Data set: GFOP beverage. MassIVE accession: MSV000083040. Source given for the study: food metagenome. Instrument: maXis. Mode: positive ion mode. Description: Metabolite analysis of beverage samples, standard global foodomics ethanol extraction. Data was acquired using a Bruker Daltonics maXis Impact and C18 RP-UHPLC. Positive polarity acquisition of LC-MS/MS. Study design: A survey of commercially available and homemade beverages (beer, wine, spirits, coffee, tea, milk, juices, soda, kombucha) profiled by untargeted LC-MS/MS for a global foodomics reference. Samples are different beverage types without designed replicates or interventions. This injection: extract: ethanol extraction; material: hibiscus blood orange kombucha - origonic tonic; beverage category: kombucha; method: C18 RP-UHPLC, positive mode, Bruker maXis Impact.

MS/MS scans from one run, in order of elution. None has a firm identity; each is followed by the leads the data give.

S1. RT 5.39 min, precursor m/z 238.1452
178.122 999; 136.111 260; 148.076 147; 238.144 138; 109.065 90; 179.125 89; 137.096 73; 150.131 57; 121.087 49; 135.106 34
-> Main product ions: 178.122 C11H16NO+, 148.076 C9H10NO+, 136.111 C9H14N+, 109.065 C7H9O+. Ion C13H20NO3+, likely [M+H]+ of C13H19NO3; structure open.

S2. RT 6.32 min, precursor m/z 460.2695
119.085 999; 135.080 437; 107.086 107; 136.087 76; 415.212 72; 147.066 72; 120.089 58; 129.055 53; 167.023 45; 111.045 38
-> Fragments with one fitting formula: 129.055 C6H9O3+, 119.085 C9H11+, 107.086 C8H11+. No formula scored well. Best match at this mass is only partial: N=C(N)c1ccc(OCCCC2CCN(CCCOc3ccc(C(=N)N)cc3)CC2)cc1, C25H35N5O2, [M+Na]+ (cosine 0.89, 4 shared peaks).

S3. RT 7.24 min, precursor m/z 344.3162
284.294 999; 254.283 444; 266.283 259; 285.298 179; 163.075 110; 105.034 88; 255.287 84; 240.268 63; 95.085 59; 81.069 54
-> Losses from the precursor: C2H4O2 to 284.294. Tentatively the lipid Cer 20:0;O2 (C20H41NO3, [M+H]+).

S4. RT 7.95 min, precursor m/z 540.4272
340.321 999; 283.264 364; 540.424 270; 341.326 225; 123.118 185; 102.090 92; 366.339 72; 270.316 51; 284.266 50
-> Assigned ions: 340.321 C21H42NO2+, 283.264 C18H35O2+, 123.118 C9H15+, 102.090 C5H12NO+. Ion C31H58NO6+, likely [M+H]+ of C31H57NO6; structure open.
Candidates for C31H57NO6 [M+H]+, with the chance of each: CCCCCCCCCCCCCCCC(=O)OCCN1C(C)(C)CC(OC(=O)CCC(=O)O)CC1(C)C (in silico) (0.23); none of these (0.77)

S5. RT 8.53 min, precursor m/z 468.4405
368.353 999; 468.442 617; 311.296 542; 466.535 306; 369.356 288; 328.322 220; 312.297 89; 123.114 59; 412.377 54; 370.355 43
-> [M+H]+ of C29H57NO3; a weak lead is CCCCCCCCCCCCCCCCCC(=O)OCCN1C(C)(C)CC(O)CC1(C)C or something close to it. Class: Fatty Acyls.
Candidates for C29H57NO3 [M+H]+, with the chance of each: CCCCCCCCCCCCCCCCCC(=O)OCCN1C(C)(C)CC(O)CC1(C)C (0.61); none of these (0.39)

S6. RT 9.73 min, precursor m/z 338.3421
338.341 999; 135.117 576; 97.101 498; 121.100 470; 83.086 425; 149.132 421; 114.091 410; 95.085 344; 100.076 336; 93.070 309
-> Ion C22H44NO+, likely [M+H]+ of C22H43NO; structure open.

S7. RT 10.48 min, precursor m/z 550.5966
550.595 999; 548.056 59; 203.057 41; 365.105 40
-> Best ion formula, uncertain: C37H76NO+. A better scan would help confirm this.

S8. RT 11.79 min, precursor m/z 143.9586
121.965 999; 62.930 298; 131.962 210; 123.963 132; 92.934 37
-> Likely inorganic or metal-containing ion.

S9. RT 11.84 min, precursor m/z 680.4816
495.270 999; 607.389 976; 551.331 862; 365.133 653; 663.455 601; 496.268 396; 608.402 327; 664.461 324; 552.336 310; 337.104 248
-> Losses from the precursor: NH3 to 663.455. Best ion formula, uncertain: C42H67NO4P+. Class: Organic phosphoric acids and derivatives. A better scan would help confirm this.

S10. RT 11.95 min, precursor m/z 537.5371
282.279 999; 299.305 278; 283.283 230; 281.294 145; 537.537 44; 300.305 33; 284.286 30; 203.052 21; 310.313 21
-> Assigned ions: 299.305 C18H39N2O+, 282.279 C18H36NO+. [M+H]+ of C34H68N2O2; a weak lead is N-[2-(hexadecanoylamino)ethyl]hexadecanamide, CCCCCCCCCCCCCCCC(=O)NCCNC(=O)CCCCCCCCCCCCCCC or something close to it.
Candidates for C34H68N2O2 [M+H]+, with the chance of each: N-[2-(hexadecanoylamino)ethyl]hexadecanamide, CCCCCCCCCCCCCCCC(=O)NCCNC(=O)CCCCCCCCCCCCCCC (0.68); none of these (0.32)

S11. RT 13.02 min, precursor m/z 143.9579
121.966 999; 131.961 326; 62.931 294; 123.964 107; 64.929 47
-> Likely inorganic or metal-containing ion.

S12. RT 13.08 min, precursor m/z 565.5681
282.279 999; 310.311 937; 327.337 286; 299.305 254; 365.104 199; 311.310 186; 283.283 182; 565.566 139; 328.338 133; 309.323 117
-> Best ion formula, uncertain: C36H73N2O2+. The call may need more than this one scan.
Candidates for C36H72N2O2 [M+H]+, with the chance of each: N-[2-(hexadecanoylamino)ethyl]octadecanamide, CCCCCCCCCCCCCCCCCC(=O)NCCNC(=O)CCCCCCCCCCCCCCC (0.10); CCCCCCCCCCCCCCCC(=O)NCCN(CC)C(=O)CCCCCCCCCCCCCCC (in silico) (0.04); none of these (0.86)

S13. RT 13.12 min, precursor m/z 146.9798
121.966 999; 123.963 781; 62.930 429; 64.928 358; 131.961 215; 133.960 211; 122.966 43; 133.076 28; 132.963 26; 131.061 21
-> Likely inorganic or metal-containing ion.

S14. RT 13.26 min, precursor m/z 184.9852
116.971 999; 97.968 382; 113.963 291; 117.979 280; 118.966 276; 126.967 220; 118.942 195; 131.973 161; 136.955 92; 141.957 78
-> Likely inorganic or metal-containing ion.

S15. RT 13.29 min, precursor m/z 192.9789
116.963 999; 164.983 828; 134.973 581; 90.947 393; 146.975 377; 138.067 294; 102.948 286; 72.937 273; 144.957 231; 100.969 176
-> Likely inorganic or metal-containing ion.
